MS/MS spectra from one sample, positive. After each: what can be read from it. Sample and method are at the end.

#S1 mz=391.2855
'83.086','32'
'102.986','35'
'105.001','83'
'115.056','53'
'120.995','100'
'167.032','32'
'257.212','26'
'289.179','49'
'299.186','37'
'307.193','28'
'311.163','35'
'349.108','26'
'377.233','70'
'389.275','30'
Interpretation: Fragments with one fitting formula: 83.086 C6H11+. No formula scored well. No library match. It comes off at 6.8 min.

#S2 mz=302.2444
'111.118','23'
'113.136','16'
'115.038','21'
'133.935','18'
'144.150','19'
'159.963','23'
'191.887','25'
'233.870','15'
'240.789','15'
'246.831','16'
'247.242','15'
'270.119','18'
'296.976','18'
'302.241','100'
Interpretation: Fragments with one fitting formula: 144.150 C7H18N3+, 115.038 C5H7O3+. No formula scored well. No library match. It comes off at 6.9 min.

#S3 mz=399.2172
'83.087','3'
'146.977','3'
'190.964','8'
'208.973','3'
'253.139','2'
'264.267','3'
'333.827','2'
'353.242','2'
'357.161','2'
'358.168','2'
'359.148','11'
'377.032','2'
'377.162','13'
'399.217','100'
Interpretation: Tentative composition C19H36NaO5S+. This ion alone may not settle the call. It comes off at 6.9 min.

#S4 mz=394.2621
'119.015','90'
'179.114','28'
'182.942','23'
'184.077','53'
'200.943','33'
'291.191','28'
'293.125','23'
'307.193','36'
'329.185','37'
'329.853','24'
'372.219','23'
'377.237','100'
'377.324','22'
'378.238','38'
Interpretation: Candidate ion formulas, none certain: C19H40NO5S+, score 0.31. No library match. It comes off at 6.9 min.

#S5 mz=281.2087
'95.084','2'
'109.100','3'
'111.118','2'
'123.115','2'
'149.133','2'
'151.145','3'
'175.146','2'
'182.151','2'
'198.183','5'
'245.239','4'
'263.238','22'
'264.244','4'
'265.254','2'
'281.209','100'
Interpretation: Ion formula C15H30NaO3+; adduct and structure open. This ion alone may not settle the call. It comes off at 6.9 min.

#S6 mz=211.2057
'81.071','20' C6H9+
'85.098','11'
'95.085','100' C7H11+
'109.100','54'
'111.118','26' C8H15+
'113.131','9'
'113.965','10'
'123.116','9' C9H15+
'137.129','10'
'166.980','10'
'168.942','11'
'170.015','16'
'197.123','10'
'211.205','32' C14H27O+ precursor
Interpretation: Ion C14H27O+, likely [M+H]+ of C14H26O; structure open. It comes off at 6.9 min.

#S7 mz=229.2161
'81.068','1'
'85.101','2' C6H13+
'89.060','8'
'97.064','2' C6H9O+
'103.075','8' C5H11O2+
'104.081','1'
'113.964','1'
'117.089','2'
'125.096','2' C8H13O+
'145.122','2' C8H17O2+
'159.135','2'
'173.156','2'
'209.191','1'
'229.216','100' C14H29O2+ precursor
Interpretation: Probably FA 14:0, C14H28O2, as [M+H]+. It comes off at 6.9 min.

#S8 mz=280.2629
'95.086','13' C7H11+
'97.100','8'
'100.075','5' C5H10NO+
'123.119','6'
'128.107','6' C7H14NO+
'135.118','9' C10H15+
'137.132','8' C10H17+
'139.112','5' C9H15O+
'167.146','7'
'179.181','6'
'245.227','16' C18H29+
'263.238','44' C18H31O+
'264.241','14'
'280.263','100' C18H34NO+ precursor
Interpretation: Tentatively the lipid FA 18:2 amide (C18H33NO, [M+H]+). It comes off at 6.9 min.

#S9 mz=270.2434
'89.063','7'
'95.087','4'
'103.073','3'
'123.119','5'
'193.196','4'
'211.205','50' C14H27O+
'212.213','5'
'229.216','100' C14H29O2+
'230.220','24'
'247.224','10'
Interpretation: Tentative composition C16H32NO2+. It comes off at 6.9 min.

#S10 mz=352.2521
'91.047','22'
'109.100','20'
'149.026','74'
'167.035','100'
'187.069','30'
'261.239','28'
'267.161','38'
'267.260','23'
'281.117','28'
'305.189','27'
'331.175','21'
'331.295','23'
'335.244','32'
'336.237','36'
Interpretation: Fragments with one fitting formula: 109.100 C8H13+. No formula scored well. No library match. It comes off at 6.9 min.

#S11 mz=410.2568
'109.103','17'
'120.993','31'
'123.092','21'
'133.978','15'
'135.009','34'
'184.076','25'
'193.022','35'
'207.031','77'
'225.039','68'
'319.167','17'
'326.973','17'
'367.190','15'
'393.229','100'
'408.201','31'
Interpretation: Losses from the precursor: NH3 to 393.229. Fragments with one fitting formula: 123.092 C7H11N2+. No formula scored well. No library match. It comes off at 7.0 min.

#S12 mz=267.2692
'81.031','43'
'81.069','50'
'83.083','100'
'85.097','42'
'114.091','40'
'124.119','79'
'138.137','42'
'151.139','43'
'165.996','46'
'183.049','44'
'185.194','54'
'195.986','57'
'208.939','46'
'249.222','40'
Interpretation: No formula scored well. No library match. It comes off at 7.0 min.

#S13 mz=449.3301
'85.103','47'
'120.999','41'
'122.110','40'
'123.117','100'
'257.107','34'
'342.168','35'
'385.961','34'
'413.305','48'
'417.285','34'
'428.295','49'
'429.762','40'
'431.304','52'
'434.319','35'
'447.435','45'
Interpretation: Tentative composition C27H45O5+. A better scan would help confirm this. Some main peaks are unassigned, so the spectrum may be mixed. It comes off at 7.0 min.

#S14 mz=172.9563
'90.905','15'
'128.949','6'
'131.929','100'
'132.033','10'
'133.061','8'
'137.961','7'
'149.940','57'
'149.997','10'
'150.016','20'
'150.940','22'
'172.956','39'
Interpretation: Reads as inorganic or metal-containing ion. It comes off at 7.0 min.

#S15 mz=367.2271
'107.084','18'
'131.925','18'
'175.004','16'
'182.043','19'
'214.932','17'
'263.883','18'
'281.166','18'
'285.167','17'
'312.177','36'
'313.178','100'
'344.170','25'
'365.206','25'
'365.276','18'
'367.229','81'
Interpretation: Tentative composition C24H31O3+. Some main peaks are unassigned, so the spectrum may be mixed. It comes off at 7.0 min.

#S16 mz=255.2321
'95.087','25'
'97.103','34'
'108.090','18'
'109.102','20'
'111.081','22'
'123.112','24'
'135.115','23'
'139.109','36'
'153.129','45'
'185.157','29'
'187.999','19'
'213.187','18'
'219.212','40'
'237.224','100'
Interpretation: Ion formula C16H31O2+; adduct and structure open. It comes off at 7.0 min.

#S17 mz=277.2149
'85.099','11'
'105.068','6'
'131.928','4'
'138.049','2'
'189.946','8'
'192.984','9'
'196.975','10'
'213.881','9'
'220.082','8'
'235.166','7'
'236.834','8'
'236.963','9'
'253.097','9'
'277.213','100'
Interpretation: Tentative composition C16H30NaO2+. This ion alone may not settle the call. It comes off at 7.0 min.

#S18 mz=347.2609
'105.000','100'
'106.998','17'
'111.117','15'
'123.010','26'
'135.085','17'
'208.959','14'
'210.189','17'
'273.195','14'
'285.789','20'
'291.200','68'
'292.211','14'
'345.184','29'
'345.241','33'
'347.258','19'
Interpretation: Tentative composition C19H39O3S+. A better scan would help confirm this. It comes off at 7.1 min.

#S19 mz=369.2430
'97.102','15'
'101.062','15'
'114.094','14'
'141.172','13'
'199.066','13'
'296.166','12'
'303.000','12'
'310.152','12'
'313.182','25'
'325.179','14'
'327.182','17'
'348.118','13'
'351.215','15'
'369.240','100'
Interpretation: Tentative composition C24H33O3+. It comes off at 7.1 min.

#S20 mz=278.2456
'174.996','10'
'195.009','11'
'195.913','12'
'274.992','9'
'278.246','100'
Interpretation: Tentative composition C16H33NNaO+. This ion alone may not settle the call. It comes off at 7.1 min.

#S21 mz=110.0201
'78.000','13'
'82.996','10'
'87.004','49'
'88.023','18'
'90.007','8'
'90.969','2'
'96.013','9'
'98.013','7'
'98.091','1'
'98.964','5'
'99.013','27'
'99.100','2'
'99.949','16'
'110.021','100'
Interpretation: Likely magnesium adduct ion: MgC2H7O2Na+. A better scan would help confirm this. It comes off at 7.1 min.

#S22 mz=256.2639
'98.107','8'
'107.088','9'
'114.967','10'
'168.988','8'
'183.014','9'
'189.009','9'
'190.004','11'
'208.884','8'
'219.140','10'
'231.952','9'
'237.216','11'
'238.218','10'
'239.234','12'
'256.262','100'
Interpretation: Tentative composition C16H34NO+. It comes off at 7.1 min.

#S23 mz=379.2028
'293.124','20'
'295.137','52' C22H17N+•
'297.153','45'
'313.146','36' C22H19NO+•
'315.159','100' C22H21NO+•
'316.166','16'
'317.153','17' C22H21O2+
'333.173','60' C22H23NO2+•
'338.183','24'
'339.181','16' C21H25NO3+•
'356.189','29'
'358.185','23'
'377.270','36'
'379.198','32' C23H27N2O3+ precursor
Interpretation: Tentative composition C23H27N2O3+. It comes off at 7.1 min.

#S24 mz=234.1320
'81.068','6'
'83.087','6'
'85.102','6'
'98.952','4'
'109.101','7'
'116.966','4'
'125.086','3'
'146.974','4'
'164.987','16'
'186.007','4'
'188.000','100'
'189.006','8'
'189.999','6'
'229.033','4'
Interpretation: Fragments with one fitting formula: 109.101 C8H13+. No formula scored well. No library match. It comes off at 7.2 min.

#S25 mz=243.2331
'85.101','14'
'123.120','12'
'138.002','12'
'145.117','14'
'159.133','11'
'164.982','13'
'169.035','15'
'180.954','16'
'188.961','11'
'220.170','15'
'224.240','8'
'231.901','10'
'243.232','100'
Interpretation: Tentative composition C15H31O2+. A better scan would help confirm this. It comes off at 7.2 min.

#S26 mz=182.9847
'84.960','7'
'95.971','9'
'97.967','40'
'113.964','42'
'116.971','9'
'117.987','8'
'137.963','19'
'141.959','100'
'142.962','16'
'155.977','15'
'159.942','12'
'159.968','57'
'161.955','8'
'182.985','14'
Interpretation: Reads as inorganic or metal-containing ion. It comes off at 7.2 min.

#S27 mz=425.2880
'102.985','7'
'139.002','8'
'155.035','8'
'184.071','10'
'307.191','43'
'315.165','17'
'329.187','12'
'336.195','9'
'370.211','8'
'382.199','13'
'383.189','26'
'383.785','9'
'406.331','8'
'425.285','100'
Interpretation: Tentative composition C22H42NaO6+. This ion alone may not settle the call. It comes off at 7.2 min.

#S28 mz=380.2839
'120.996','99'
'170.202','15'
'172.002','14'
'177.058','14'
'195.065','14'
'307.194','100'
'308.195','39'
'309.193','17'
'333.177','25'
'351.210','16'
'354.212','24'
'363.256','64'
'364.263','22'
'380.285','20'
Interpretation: Losses from the precursor: NH3 to 363.256. Candidate ion formulas, none certain: C19H42NO4S+, score 0.20. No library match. It comes off at 7.3 min.

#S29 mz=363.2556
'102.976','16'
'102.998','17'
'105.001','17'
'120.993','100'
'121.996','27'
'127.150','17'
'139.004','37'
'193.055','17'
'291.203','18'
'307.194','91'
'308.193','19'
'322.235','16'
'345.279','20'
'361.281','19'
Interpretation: Tentative composition C19H39O4S+. A better scan would help confirm this. Some main peaks are unassigned, so the spectrum may be mixed. It comes off at 7.3 min.

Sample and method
Sample origin: Homo sapiens
Instrument: maXis
Preparation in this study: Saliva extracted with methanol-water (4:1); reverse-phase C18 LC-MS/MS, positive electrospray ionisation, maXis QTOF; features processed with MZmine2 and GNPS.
Method: C18 reverse phase, ESI positive, maXis
Material: saliva
Dentition stage: Mixed
Clinical group: severe dental caries
Extract: methanol-water (4:1)
Data set: Children Saliva
